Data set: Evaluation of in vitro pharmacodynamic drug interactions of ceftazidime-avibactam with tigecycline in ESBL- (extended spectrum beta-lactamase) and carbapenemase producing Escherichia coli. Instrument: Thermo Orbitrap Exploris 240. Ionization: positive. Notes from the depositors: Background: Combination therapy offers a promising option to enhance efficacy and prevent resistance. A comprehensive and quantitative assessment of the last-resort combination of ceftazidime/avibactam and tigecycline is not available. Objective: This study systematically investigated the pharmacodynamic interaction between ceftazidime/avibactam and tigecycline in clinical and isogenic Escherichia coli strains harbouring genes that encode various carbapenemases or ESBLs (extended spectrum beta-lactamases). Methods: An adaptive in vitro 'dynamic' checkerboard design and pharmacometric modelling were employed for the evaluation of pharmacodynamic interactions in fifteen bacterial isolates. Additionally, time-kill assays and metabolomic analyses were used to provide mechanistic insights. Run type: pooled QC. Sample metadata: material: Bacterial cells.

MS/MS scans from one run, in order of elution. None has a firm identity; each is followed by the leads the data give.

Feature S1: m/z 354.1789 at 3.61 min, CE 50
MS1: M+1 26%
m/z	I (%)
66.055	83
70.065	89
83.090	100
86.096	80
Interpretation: Composition C15H29KN3O4+; not identified further. Another ion of the same compound would help confirm this.

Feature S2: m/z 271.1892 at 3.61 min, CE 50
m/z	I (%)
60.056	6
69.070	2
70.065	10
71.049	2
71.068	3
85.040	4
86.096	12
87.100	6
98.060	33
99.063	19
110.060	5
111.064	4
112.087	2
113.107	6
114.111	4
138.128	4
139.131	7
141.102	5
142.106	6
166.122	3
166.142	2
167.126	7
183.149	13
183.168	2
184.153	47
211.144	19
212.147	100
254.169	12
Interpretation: Low-mass fragments fit 113.107 C6H13N2+, 86.096 C5H12N+, 70.065 C4H8N+. Formula: undetermined. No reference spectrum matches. The spectrum may be mixed.

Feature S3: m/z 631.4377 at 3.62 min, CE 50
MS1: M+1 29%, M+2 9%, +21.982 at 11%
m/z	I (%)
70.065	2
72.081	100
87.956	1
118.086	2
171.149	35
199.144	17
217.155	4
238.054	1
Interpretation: Tentative composition C30H59N6O8+. Likely class: Polypeptides.
Peak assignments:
  72.081 C4H10N+
  171.149 C9H19N2O+
  199.144 C10H19N2O2+
  217.155 C10H21N2O3+
Candidates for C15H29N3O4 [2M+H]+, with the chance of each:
  CC(C)C(N)C(=O)NC(C(=O)NC(C(=O)O)C(C)C)C(C)C (30%)
  not listed (70%)

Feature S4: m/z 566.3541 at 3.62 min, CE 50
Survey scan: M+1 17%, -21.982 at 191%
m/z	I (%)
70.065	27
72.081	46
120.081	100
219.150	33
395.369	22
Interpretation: Low-mass fragments fit 120.081 C8H10N+, 72.081 C4H10N+, 70.065 C4H8N+. Commonly read as 120.081 (phenylalanine immonium), 70.065 (proline immonium), though other structures fit. Formula: undetermined. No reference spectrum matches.

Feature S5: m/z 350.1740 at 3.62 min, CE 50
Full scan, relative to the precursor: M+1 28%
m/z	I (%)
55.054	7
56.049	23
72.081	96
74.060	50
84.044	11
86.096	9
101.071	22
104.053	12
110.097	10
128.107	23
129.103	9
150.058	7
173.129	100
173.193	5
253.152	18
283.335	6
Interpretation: [M+H]+ of C14H27N3O5S; a weak lead is Thr-Val-Met, CSCCC(NC(=O)C(NC(=O)C(N)C(C)O)C(C)C)C(=O)O or something close to it. Likely class: Carboxylic acids and derivatives.
Peak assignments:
  55.054 C4H7+
  56.049 C3H6N+
  72.081 C4H10N+
  74.060 C3H8NO+
  84.044 C4H6NO+
  86.096 C5H12N+
  101.071 C4H9N2O+
  104.053 C4H10NS+
  110.097 C7H12N+
  128.107 C7H14NO+
  129.103 C6H13N2O+
  150.058 C5H12NO2S+
  173.129 C8H17N2O2+
Candidates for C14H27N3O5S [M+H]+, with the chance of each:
  Thr-Val-Met, CSCCC(NC(=O)C(NC(=O)C(N)C(C)O)C(C)C)C(=O)O (67%)
  Val-Thr-Met, CSCCC(NC(=O)C(NC(=O)C(N)C(C)C)C(C)O)C(=O)O (5%)
  not listed (28%)

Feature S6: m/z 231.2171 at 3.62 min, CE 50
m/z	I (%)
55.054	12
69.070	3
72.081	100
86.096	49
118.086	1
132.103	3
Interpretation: Low-mass fragments fit 86.096 C5H12N+, 72.081 C4H10N+. Commonly read as 86.096 (leucine or isoleucine immonium), though other structures fit. Formula candidates: C11H27N4O+, score 0.16. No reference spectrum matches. The spectrum may be mixed.

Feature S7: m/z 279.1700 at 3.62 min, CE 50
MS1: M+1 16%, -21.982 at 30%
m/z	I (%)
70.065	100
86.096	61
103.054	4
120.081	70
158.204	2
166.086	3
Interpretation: [M+H]+ of C15H22N2O3; a weak lead is H-Leu-Phe-OH, CC(C)CC(N)C(=O)NC(Cc1ccccc1)C(=O)O or something close to it. Likely class: Carboxylic acids and derivatives.
Peak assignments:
  70.065 C4H8N+
  86.096 C5H12N+
  120.081 C8H10N+
Candidates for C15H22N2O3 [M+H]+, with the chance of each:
  H-Leu-Phe-OH, CC(C)CC(N)C(=O)NC(Cc1ccccc1)C(=O)O (19%)
  Phenylalanylisoleucine, CCC(C)C(NC(=O)C(N)Cc1ccccc1)C(=O)O (11%)
  H-Ile-Phe, CCC(C)C(N)C(=O)NC(Cc1ccccc1)C(=O)O (8%)
  H-Phe-Leu-OH, CC(C)CC(NC(=O)C(N)Cc1ccccc1)C(=O)O (3%)
  not listed (59%)

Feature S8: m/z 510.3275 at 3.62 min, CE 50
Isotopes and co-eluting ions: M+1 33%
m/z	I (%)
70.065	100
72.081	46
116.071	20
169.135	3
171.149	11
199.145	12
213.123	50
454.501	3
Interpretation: [M+H]+ of C25H43N5O6; a weak lead is CC(C)C(N)C(=O)NC(C(=O)NC(C(=O)N1CCCC1C(=O)N1CCCC1C(=O)O)C(C)C)C(C)C or something close to it. Likely class: Polypeptides.
Peak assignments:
  70.065 C4H8N+
  72.081 C4H10N+
  116.071 C5H10NO2+
  171.149 C9H19N2O+
  199.145 C10H19N2O2+
  213.123 C10H17N2O3+
Candidates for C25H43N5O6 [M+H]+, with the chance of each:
  CC(C)C(N)C(=O)NC(C(=O)NC(C(=O)N1CCCC1C(=O)N1CCCC1C(=O)O)C(C)C)C(C)C (47%)
  not listed (53%)
